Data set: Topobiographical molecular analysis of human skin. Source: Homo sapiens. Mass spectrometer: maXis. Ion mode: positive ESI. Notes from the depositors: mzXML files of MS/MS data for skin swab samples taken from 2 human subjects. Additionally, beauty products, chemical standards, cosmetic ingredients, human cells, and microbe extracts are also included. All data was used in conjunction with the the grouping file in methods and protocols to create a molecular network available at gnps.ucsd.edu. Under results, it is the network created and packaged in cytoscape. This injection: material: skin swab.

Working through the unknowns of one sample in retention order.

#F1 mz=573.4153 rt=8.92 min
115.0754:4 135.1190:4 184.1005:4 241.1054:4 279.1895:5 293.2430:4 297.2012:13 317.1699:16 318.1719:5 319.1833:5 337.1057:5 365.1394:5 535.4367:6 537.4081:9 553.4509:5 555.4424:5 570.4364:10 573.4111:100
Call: Ion formula probably C33H58NaO6+. This ion alone may not settle the call. Estimated probability 0.59.
Peaks: m/z 115.0754 C6H11O2+; m/z 279.1895 C15H28NaO3+; m/z 317.1699 C17H26NaO4+; m/z 319.1833 C17H28NaO4+; m/z 573.4111 C33H58NaO6+ (precursor)

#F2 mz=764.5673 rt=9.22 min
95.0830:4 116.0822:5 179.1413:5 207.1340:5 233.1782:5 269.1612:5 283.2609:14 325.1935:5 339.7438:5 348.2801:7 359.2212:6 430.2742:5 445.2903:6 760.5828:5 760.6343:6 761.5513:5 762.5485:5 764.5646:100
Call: Probably HexCer 36:2;O3, C42H79NO9, as [M+Na]+. This ion alone may not settle the call. Estimated probability 0.89.
Peaks: m/z 283.2609 C18H35O2+; m/z 445.2903 C25H42NaO5+; m/z 764.5646 C42H79NNaO9+ (precursor)

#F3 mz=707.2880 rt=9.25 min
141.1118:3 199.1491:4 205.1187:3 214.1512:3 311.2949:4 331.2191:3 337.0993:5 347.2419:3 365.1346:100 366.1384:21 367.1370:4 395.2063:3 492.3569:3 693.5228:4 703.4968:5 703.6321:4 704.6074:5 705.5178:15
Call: Tentatively Di(propylene glycol) dibenzoate, CC(COCC(C)OC(=O)c1ccccc1)OC(=O)c1ccccc1 or a related isomer (C20H22O5, [2M+Na]+). This ion alone may not settle the call. Estimated probability 0.56.

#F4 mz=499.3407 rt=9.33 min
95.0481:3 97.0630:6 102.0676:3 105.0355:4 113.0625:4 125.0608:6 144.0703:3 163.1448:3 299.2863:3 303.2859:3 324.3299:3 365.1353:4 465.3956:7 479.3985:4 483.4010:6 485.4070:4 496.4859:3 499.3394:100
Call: Ion formula probably C29H48NaO5+. This ion alone may not settle the call.

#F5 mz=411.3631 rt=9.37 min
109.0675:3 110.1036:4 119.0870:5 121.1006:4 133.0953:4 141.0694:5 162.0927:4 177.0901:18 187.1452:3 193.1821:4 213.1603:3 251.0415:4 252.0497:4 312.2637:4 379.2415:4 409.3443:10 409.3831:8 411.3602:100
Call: Ion formula probably C29H47O+. Possibly formed in the source.

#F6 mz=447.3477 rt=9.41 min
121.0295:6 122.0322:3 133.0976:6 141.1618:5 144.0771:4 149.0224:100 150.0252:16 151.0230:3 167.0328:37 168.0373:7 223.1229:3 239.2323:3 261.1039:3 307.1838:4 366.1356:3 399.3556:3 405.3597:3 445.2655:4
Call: Ion formula probably C28H47O4+. Likely class: Benzene and substituted derivatives. This scan alone may not settle the call. Estimated probability 0.86.
Peaks: m/z 141.1618 C10H21+; m/z 149.0224 C8H5O3+; m/z 167.0328 C8H7O4+

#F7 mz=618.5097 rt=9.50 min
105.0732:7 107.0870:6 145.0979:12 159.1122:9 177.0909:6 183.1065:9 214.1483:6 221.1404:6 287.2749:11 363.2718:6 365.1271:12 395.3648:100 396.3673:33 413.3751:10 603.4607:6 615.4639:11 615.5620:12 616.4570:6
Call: Ion formula probably C38H68NO5+.
Peaks: m/z 177.0909 C11H13O2+; m/z 395.3648 C29H47+; m/z 413.3751 C29H49O+

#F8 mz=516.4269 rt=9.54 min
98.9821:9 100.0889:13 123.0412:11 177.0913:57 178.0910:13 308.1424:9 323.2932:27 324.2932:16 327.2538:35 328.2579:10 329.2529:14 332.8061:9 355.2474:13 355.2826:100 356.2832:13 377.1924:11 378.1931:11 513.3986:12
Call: Ion formula probably C29H58NO6+.
Peaks: m/z 123.0412 C7H7O2+; m/z 177.0913 C11H13O2+; m/z 323.2932 C21H39O2+; m/z 327.2538 C19H35O4+; m/z 355.2826 C21H39O4+

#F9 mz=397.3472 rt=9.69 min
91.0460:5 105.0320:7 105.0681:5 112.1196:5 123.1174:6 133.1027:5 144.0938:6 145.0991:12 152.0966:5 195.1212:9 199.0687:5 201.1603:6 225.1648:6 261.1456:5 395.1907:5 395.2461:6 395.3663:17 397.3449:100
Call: Ion formula probably C28H45O+.

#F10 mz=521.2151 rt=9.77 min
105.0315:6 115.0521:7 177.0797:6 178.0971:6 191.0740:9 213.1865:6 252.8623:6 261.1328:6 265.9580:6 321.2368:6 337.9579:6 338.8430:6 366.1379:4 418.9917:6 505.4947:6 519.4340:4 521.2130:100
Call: Composition C28H34NaO8+; not identified further. This ion alone may not settle the call.

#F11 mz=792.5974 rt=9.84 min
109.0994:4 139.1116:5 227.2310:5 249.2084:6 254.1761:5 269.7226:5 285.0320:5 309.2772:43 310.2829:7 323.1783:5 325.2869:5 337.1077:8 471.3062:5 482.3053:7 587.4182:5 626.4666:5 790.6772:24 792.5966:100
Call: Probably HexCer 38:2;O3, C44H83NO9, as [M+Na]+. This ion alone may not settle the call. Estimated probability 0.90.
Peaks: m/z 139.1116 C9H15O+; m/z 587.4182 C34H60NaO6+; m/z 792.5966 C44H83NNaO9+ (precursor)
